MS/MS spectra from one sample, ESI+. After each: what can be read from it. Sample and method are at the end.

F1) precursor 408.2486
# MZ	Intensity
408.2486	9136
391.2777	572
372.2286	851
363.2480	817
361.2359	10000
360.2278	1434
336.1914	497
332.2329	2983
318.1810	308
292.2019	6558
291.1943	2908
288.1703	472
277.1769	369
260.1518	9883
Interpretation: Ranked ion formulas (unconfirmed): C21H34N3O5+, score 0.88. Top candidate: [M+H]+ of C21H33N3O5. Under C21H34N3O5+: fragment formulas: 372.2286 C21H30N3O3+, 360.2278 C20H30N3O3+, 336.1914 C17H26N3O4+, 332.2329 C19H30N3O2+, 292.2019 C16H26N3O2+, 288.1703 C16H22N3O2+. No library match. Elutes at 404 s.

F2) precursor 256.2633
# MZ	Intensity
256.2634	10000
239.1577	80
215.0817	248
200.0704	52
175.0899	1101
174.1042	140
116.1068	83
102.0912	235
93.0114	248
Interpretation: Fragments with one fitting formula: 116.1068 C6H14NO+, 102.0912 C5H12NO+. No confident formula. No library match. Elutes at 408 s.

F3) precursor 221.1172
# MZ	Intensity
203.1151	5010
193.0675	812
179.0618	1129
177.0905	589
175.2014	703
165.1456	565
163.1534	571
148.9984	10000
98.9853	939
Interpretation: Ion formula C13H17O3+; adduct and structure open. A better scan would help confirm this. Much of the strong signal is not assigned to this ion. Elutes at 413 s.

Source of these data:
Organism: Homo sapiens
Acquired on: LTQ Orbitrap Velos
Preparation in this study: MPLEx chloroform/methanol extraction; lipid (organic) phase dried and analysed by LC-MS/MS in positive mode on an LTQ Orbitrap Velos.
Material: Calu-3 2B4 cells
Time: 0 hours
Treatment: MERS-CoV delta4b mutant infection
Method: lipidomics, positive mode
Title: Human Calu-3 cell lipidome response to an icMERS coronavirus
